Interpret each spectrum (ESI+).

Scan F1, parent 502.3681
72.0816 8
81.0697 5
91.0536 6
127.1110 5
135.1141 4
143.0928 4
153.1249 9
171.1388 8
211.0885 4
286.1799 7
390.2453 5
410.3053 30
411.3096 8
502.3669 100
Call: Ion formula probably C34H48NO2+. This scan alone may not settle the call. Eluted at 6.8 min.
Annotated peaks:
  502.3669 = precursor
  410.3053 = C27H40NO2+ (loss of C7H8)
  286.1799 = C18H24NO2+
  127.1110 = C8H15O+
  91.0536 = C7H7+
  81.0697 = C6H9+
  72.0816 = C4H10N+

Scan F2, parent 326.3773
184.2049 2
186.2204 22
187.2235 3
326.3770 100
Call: Likely Didecyl-dimethylammonium, CCCCCCCCCC[N+](C)(C)CCCCCCCCCC or a close isomer (C22H48N, [M]+). Eluted at 6.9 min.
Annotated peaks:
  326.3770 = precursor
  186.2204 = C12H28N+
  184.2049 = C12H26N+
Structure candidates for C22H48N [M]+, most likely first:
  Didecyl-dimethylammonium, CCCCCCCCCC[N+](C)(C)CCCCCCCCCC: 0.81
  none of these: 0.19

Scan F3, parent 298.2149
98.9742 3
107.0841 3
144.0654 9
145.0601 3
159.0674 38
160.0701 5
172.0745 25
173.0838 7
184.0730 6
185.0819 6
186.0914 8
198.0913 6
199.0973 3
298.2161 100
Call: [M+H]+ of C20H27NO; a weak lead is CCCCCCCCC=CCc1cc(=O)c2ccccc2[nH]1 or something close to it. Eluted at 6.9 min.
Annotated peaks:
  298.2161 = precursor
  198.0913 = C13H12NO+
  186.0914 = C12H12NO+
  172.0745 = C11H10NO+
  107.0841 = C8H11+
Structure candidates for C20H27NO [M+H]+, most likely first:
  CCCCCCCCC=CCc1cc(=O)c2ccccc2[nH]1: 0.50
  2-[(E)-dec-1-enyl]-1-methylquinolin-4-one, CCCCCCCCC=Cc1cc(=O)c2ccccc2n1C: 0.06
  2-octyl-1-prop-1-enylquinolin-4-one, CC=Cn1c(CCCCCCCC)cc(=O)c2ccccc21: 0.04
  none of these: 0.40

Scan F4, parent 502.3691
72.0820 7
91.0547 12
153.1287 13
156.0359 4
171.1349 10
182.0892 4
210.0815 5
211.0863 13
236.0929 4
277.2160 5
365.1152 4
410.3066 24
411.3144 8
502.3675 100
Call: Ion formula probably C34H48NO2+. This scan alone may not settle the call. Eluted at 6.9 min.

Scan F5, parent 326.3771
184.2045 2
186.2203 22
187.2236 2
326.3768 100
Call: Likely Didecyl-dimethylammonium, CCCCCCCCCC[N+](C)(C)CCCCCCCCCC or a close isomer (C22H48N, [M]+). Likely class: Organonitrogen compounds. Eluted at 6.9 min.
Annotated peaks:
  326.3768 = precursor
  186.2203 = C12H28N+
  184.2045 = C12H26N+
Structure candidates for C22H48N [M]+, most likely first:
  Didecyl-dimethylammonium, CCCCCCCCCC[N+](C)(C)CCCCCCCCCC: 0.81
  none of these: 0.19

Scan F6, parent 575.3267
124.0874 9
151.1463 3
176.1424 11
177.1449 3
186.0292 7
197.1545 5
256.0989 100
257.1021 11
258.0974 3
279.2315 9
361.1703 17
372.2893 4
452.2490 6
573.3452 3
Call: Ion formula probably C34H48NaO6+. Another ion of the same compound would help confirm this. Much of the strong signal is not assigned to this ion. Eluted at 6.9 min.

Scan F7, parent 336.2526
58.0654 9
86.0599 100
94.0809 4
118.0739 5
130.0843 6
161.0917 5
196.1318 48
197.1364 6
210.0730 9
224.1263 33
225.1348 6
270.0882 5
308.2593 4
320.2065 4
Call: Likely formula C20H33NO3 ([M+H]+, ion C20H34NO3+). Eluted at 7.0 min.
Annotated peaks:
  308.2593 = C19H34NO2+ (loss of CO)
  224.1263 = C12H18NO3+
  196.1318 = C11H18NO2+
  130.0843 = C6H12NO2+
  86.0599 = C4H8NO+
  58.0654 = C3H8N+
Structure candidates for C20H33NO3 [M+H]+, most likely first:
  CN(C=O)CCOCCOc1ccc(C(C)(C)CC(C)(C)C)cc1 (in silico): 0.15
  none of these: 0.85

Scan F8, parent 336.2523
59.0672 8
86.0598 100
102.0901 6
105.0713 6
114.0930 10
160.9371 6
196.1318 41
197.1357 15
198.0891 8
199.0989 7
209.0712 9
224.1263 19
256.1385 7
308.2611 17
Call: Likely formula C20H33NO3 ([M+H]+, ion C20H34NO3+). This scan alone may not settle the call. Eluted at 7.1 min.
Annotated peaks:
  224.1263 = C12H18NO3+
  196.1318 = C11H18NO2+
  102.0901 = C5H12NO+
  86.0598 = C4H8NO+

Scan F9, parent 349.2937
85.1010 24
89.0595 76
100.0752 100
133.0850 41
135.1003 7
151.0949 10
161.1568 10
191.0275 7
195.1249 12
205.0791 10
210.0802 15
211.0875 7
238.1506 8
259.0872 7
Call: Likely formula C19H40O5 ([M+H]+, ion C19H41O5+). This scan alone may not settle the call. Eluted at 7.1 min.
Annotated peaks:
  151.0949 = C6H15O4+
  135.1003 = C6H15O3+
  85.1010 = C6H13+
Structure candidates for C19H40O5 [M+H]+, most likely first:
  2-[2-[2-(2-undecoxyethoxy)ethoxy]ethoxy]ethanol, CCCCCCCCCCCOCCOCCOCCOCCO: 0.35
  2-[2-[2-[2-(3-methyldecoxy)ethoxy]ethoxy]ethoxy]ethanol, CCCCCCCC(C)CCOCCOCCOCCOCCO: 0.06
  2-[2-[2-[2-(7-methyldecoxy)ethoxy]ethoxy]ethoxy]ethanol, CCCC(C)CCCCCCOCCOCCOCCOCCO: 0.05
  2-[2-[2-[2-(7-ethylnonoxy)ethoxy]ethoxy]ethoxy]ethanol, CCC(CC)CCCCCCOCCOCCOCCOCCO: 0.04
  2-[2-[2-[2-(2-methyldecoxy)ethoxy]ethoxy]ethoxy]ethanol, CCCCCCCCC(C)COCCOCCOCCOCCO: 0.03
  none of these: 0.47

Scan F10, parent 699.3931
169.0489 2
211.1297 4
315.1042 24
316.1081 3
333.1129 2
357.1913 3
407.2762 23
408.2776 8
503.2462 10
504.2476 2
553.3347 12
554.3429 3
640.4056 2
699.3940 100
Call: Likely formula C34H60O13 ([M+Na]+, ion C34H60NaO13+). Eluted at 7.2 min.
Annotated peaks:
  699.3940 = precursor
  357.1913 = C18H29O7+
  211.1297 = C10H20NaO3+
  169.0489 = C8H9O4+
Structure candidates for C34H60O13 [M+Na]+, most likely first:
  CCCCCCCC=CC(CC(=O)O)OC(=O)CC(CCCCCCC)OC1OC(C)C(O)C(O)C1OC1OC(C)C(O)C(O)C1O (in silico): 0.12
  none of these: 0.88

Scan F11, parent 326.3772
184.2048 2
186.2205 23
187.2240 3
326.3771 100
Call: Likely Didecyl-dimethylammonium, CCCCCCCCCC[N+](C)(C)CCCCCCCCCC or a close isomer (C22H48N, [M]+). Eluted at 7.2 min.
Annotated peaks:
  326.3771 = precursor
  186.2205 = C12H28N+
  184.2048 = C12H26N+
Structure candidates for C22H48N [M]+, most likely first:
  Didecyl-dimethylammonium, CCCCCCCCCC[N+](C)(C)CCCCCCCCCC: 0.81
  none of these: 0.19

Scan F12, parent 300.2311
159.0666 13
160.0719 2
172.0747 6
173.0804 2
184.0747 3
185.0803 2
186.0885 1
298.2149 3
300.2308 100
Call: [M+H]+ of C20H29NO; a weak lead is 2-Undecyl-4(1H)-quinolinone, CCCCCCCCCCCc1cc(=O)c2ccccc2[nH]1 or something close to it. Eluted at 7.2 min.
Annotated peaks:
  300.2308 = precursor
  172.0747 = C11H10NO+
Structure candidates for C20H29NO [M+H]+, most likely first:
  2-Undecyl-4(1H)-quinolinone, CCCCCCCCCCCc1cc(=O)c2ccccc2[nH]1: 0.68
  none of these: 0.32

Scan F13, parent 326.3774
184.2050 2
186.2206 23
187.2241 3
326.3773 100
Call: Likely Didecyl-dimethylammonium, CCCCCCCCCC[N+](C)(C)CCCCCCCCCC or a close isomer (C22H48N, [M]+). Eluted at 7.2 min.
Annotated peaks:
  326.3773 = precursor
  186.2206 = C12H28N+
  184.2050 = C12H26N+
Structure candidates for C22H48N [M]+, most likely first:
  Didecyl-dimethylammonium, CCCCCCCCCC[N+](C)(C)CCCCCCCCCC: 0.81
  none of these: 0.19

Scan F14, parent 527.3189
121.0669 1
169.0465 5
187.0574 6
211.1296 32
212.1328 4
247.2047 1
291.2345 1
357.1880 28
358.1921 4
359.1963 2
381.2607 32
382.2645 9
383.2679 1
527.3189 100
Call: Likely Rha-C10-C10, CCCCCCCC(CC(=O)O)OC(=O)CC(CCCCCCC)OC1OC(C)C(O)C(O)C1O or a close isomer (C26H48O9, [M+Na]+). Eluted at 7.2 min.
Annotated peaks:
  527.3189 = precursor
  211.1296 = C10H20NaO3+
  187.0574 = C6H12NaO5+
  169.0465 = C6H10NaO4+
Structure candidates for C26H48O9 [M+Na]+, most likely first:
  Rha-C10-C10, CCCCCCCC(CC(=O)O)OC(=O)CC(CCCCCCC)OC1OC(C)C(O)C(O)C1O: 0.81
  none of these: 0.19

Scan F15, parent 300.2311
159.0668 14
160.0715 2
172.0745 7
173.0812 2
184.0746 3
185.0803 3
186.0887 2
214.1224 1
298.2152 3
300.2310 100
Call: [M+H]+ of C20H29NO; a weak lead is 2-Undecyl-4(1H)-quinolinone, CCCCCCCCCCCc1cc(=O)c2ccccc2[nH]1 or something close to it. Eluted at 7.2 min.
Annotated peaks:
  300.2310 = precursor
  172.0745 = C11H10NO+
Structure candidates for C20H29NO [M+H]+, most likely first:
  2-Undecyl-4(1H)-quinolinone, CCCCCCCCCCCc1cc(=O)c2ccccc2[nH]1: 0.68
  none of these: 0.32

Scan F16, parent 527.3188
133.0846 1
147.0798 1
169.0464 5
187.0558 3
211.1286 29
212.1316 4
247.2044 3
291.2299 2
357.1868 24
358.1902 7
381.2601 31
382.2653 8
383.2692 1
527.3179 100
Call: Likely Rha-C10-C10, CCCCCCCC(CC(=O)O)OC(=O)CC(CCCCCCC)OC1OC(C)C(O)C(O)C1O or a close isomer (C26H48O9, [M+Na]+). Likely class: Fatty Acyls. Eluted at 7.3 min.
Annotated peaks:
  527.3179 = precursor
  381.2601 = C20H38NaO5+
  247.2044 = C17H27O+
  211.1286 = C10H20NaO3+
  187.0558 = C6H12NaO5+
  169.0464 = C6H10NaO4+
  147.0798 = C10H11O+
  133.0846 = C6H13O3+
Structure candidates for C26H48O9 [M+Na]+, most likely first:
  Rha-C10-C10, CCCCCCCC(CC(=O)O)OC(=O)CC(CCCCCCC)OC1OC(C)C(O)C(O)C1O: 0.81
  none of these: 0.19

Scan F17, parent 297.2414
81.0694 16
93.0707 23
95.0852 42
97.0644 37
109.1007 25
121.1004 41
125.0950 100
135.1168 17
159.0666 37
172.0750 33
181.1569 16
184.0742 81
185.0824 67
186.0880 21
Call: Small ions: 135.1168 C10H15+, 121.1004 C9H13+, 109.1007 C8H13+, 95.0852 C7H11+, 93.0707 C7H9+, 81.0694 C6H9+. Eluted at 7.3 min.

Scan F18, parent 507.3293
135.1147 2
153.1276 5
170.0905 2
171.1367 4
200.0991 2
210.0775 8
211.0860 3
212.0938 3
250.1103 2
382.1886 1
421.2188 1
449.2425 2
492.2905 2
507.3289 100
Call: Ion formula probably C29H47O7+. This scan alone may not settle the call. Eluted at 7.4 min.

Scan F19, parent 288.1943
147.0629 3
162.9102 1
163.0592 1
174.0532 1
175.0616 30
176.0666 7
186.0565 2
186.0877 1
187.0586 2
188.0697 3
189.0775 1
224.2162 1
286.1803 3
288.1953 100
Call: The ion is C18H26NO2+. This scan alone may not settle the call. Eluted at 7.4 min.
Annotated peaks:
  288.1953 = precursor
  188.0697 = C11H10NO2+
  174.0532 = C10H8NO2+

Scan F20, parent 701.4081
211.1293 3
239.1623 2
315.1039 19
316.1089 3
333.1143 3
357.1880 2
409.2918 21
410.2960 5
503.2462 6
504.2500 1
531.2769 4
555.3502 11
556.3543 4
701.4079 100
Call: [M+Na]+ of C34H62O13; a weak lead is CCCCCCCCCC(CC(=O)O)OC(=O)CC(CCCCCCC)OC1OC(C)C(O)C(O)C1OC1OC(C)C(O)C(O)C1O or something close to it. Eluted at 7.4 min.
Annotated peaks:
  701.4079 = precursor
  211.1293 = C10H20NaO3+
Structure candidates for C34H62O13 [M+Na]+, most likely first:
  CCCCCCCCCC(CC(=O)O)OC(=O)CC(CCCCCCC)OC1OC(C)C(O)C(O)C1OC1OC(C)C(O)C(O)C1O: 0.38
  none of these: 0.62

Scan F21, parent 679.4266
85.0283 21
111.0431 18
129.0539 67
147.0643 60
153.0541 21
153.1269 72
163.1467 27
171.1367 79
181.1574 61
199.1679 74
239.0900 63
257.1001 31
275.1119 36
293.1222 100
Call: [M+H]+ of C34H62O13; a weak lead is CCCCCCCCCC(CC(=O)OC(CCCCCCC)CC(=O)O)OC1OC(C)C(O)C(O)C1OC1OC(C)C(O)C(O)C1O or something close to it. Likely class: Fatty Acyls. Eluted at 7.4 min.
Annotated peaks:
  293.1222 = C12H21O8+
  275.1119 = C12H19O7+
  257.1001 = C12H17O6+
  239.0900 = C12H15O5+
  199.1679 = C12H23O2+
  181.1574 = C12H21O+
  171.1367 = C10H19O2+
  163.1467 = C12H19+
  153.1269 = C10H17O+
  153.0541 = C8H9O3+
  147.0643 = C6H11O4+
  129.0539 = C6H9O3+
  111.0431 = C6H7O2+
  85.0283 = C4H5O2+
Structure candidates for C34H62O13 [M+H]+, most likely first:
  CCCCCCCCCC(CC(=O)OC(CCCCCCC)CC(=O)O)OC1OC(C)C(O)C(O)C1OC1OC(C)C(O)C(O)C1O: 0.18
  CCCCCCCCCC(CC(=O)O)OC(=O)CC(CCCCCCC)OC1OC(C)C(O)C(O)C1OC1OC(C)C(O)C(O)C1O: 0.14
  none of these: 0.68

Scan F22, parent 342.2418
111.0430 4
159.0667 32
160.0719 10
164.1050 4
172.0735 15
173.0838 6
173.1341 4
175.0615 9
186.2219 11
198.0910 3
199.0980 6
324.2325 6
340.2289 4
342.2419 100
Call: Likely formula C22H31NO2 ([M+H]+, ion C22H32NO2+). Likely class: Quinolines and derivatives. Eluted at 7.4 min.
Annotated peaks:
  342.2419 = precursor
  324.2325 = C22H30NO+ (loss of H2O)
  198.0910 = C13H12NO+
  172.0735 = C11H10NO+
  164.1050 = C10H14NO+
  111.0430 = C6H7O2+
Structure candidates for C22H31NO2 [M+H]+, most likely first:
  CCCCC=CCCCCCCCc1cc(=O)c2ccccc2n1O (in silico): 0.18
  none of these: 0.82

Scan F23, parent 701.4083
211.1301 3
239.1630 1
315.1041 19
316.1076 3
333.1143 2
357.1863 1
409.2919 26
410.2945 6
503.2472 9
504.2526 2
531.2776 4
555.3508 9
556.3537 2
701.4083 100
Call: [M+Na]+ of C34H62O13; a weak lead is CCCCCCCCCC(CC(=O)O)OC(=O)CC(CCCCCCC)OC1OC(C)C(O)C(O)C1OC1OC(C)C(O)C(O)C1O or something close to it. Eluted at 7.4 min.
Annotated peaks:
  701.4083 = precursor
  239.1630 = C14H23O3+
Structure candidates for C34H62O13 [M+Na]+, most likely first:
  CCCCCCCCCC(CC(=O)O)OC(=O)CC(CCCCCCC)OC1OC(C)C(O)C(O)C1OC1OC(C)C(O)C(O)C1O: 0.38
  none of these: 0.62

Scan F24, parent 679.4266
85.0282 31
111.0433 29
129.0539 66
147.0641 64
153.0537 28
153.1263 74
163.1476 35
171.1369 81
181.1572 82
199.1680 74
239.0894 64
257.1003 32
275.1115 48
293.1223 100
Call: [M+H]+ of C34H62O13; a weak lead is CCCCCCCCCC(CC(=O)OC(CCCCCCC)CC(=O)O)OC1OC(C)C(O)C(O)C1OC1OC(C)C(O)C(O)C1O or something close to it. Likely class: Fatty Acyls. Eluted at 7.5 min.
Annotated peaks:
  293.1223 = C12H21O8+
  275.1115 = C12H19O7+
  257.1003 = C12H17O6+
  239.0894 = C12H15O5+
  199.1680 = C12H23O2+
  181.1572 = C12H21O+
  171.1369 = C10H19O2+
  163.1476 = C12H19+
  153.1263 = C10H17O+
  153.0537 = C8H9O3+
  147.0641 = C6H11O4+
  129.0539 = C6H9O3+
  111.0433 = C6H7O2+
  85.0282 = C4H5O2+
Structure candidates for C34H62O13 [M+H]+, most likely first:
  CCCCCCCCCC(CC(=O)OC(CCCCCCC)CC(=O)O)OC1OC(C)C(O)C(O)C1OC1OC(C)C(O)C(O)C1O: 0.18
  CCCCCCCCCC(CC(=O)O)OC(=O)CC(CCCCCCC)OC1OC(C)C(O)C(O)C1OC1OC(C)C(O)C(O)C1O: 0.14
  none of these: 0.68

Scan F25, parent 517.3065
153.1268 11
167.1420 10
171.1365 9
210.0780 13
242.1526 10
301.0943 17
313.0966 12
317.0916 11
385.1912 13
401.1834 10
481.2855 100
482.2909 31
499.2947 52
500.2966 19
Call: Precursor loses H2O to 499.2947, 2 H2O to 481.2855. Eluted at 7.6 min.

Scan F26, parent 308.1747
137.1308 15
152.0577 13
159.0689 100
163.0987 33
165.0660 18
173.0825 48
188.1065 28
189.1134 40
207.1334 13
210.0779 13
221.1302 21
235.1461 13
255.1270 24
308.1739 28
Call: Likely formula C19H21N3O ([M+H]+, ion C19H22N3O+). This scan alone may not settle the call. Eluted at 7.6 min.
Annotated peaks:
  308.1739 = precursor
  235.1461 = C18H19+ (loss of CH3N3O)
  221.1302 = C17H17+ (loss of C2H5N3O)
  188.1065 = C12H14NO+
  137.1308 = C10H17+

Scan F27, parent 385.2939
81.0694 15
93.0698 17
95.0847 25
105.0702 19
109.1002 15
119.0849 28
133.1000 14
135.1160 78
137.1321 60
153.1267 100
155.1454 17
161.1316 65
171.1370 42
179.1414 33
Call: Ion formula probably C22H41O5+. Eluted at 7.7 min.
Annotated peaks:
  179.1414 = C12H19O+
  171.1370 = C10H19O2+
  161.1316 = C12H17+
  153.1267 = C10H17O+
  137.1321 = C10H17+
  135.1160 = C10H15+
  133.1000 = C10H13+
  119.0849 = C9H11+
  109.1002 = C8H13+
  105.0702 = C8H9+
  95.0847 = C7H11+
  93.0698 = C7H9+
  81.0694 = C6H9+

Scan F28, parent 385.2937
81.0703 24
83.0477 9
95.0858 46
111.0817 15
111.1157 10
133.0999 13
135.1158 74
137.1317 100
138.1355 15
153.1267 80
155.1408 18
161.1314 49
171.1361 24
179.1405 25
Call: Ion formula probably C22H41O5+. Eluted at 7.7 min.
Annotated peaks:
  171.1361 = C10H19O2+
  161.1314 = C12H17+
  155.1408 = C10H19O+
  153.1267 = C10H17O+
  137.1317 = C10H17+
  135.1158 = C10H15+
  133.0999 = C10H13+
  111.1157 = C8H15+
  95.0858 = C7H11+
  83.0477 = C5H7O+
  81.0703 = C6H9+

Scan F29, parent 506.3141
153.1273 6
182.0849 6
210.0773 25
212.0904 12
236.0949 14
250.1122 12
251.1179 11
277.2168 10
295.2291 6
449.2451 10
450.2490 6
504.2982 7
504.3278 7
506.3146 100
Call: Precursor loses C4H8 to 450.2490. Eluted at 7.8 min.

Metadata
Organism: Pseudomonas aeruginosa
Instrument: impact
Sample: setting: static 24-well plate, 37 C; strain: PAO1; time: 72 h; porcine gastric mucin % w/v: 2; medium: SDSU artificial sputum medium
Title: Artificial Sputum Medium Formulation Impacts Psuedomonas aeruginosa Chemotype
